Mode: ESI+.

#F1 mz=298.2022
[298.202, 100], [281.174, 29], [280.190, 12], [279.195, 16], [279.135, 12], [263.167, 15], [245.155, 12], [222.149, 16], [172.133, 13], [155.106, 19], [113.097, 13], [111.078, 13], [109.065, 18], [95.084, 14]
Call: Ion formula C16H28NO4+; adduct and structure open. Eluted at 4.1 min.

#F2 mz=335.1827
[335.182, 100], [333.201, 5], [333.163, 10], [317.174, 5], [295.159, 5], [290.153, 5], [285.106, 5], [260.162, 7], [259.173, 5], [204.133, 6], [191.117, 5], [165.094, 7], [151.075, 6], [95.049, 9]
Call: Tentative composition C17H28NaO5+. A better scan would help confirm this. Eluted at 4.1 min.

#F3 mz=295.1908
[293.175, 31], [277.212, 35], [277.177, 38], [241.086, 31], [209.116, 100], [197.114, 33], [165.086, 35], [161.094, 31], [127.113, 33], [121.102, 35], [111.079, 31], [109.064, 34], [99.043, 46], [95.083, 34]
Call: By mass alone: 121.102 C9H13+. Eluted at 4.1 min.

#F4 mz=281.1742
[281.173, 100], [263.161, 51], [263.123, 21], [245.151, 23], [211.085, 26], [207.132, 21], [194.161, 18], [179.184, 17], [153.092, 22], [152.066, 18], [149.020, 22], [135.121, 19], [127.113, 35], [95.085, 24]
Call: Ion formula C16H25O4+; adduct and structure open. A better scan would help confirm this. Much of the strong signal is not assigned to this ion. Eluted at 4.1 min.

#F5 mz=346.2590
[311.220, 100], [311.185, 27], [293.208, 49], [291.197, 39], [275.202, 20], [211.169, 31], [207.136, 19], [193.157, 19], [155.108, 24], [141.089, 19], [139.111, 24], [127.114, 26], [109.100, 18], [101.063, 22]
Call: Tentative composition C18H36NO5+. Much of the strong signal is not assigned to this ion. Eluted at 4.1 min.

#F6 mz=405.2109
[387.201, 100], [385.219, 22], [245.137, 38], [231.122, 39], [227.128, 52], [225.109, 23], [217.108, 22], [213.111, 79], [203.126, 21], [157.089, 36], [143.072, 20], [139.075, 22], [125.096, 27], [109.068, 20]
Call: Tentative composition C19H33O9+. A better scan would help confirm this. Eluted at 4.1 min.

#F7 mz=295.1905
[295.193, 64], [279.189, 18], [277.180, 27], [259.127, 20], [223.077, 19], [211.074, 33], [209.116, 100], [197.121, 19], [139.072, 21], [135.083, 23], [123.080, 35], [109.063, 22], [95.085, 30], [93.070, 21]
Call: Mass differences fit H2O to 277.180. By mass alone: 93.070 C7H9+. Eluted at 4.1 min.

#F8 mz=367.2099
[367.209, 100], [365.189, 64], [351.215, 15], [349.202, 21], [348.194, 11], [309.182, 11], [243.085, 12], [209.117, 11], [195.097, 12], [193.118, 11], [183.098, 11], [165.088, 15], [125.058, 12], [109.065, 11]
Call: Tentative composition C18H32NaO6+. A better scan would help confirm this. Eluted at 4.1 min.

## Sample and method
Listed for the study as a whole: Homo sapiens, environmental samples
Acquired on: maXis
Preparation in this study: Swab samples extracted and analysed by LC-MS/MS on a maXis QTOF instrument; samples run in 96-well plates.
Sample metadata: material: house floor surface
Data set: Amazon skin and environmental samples
MassIVE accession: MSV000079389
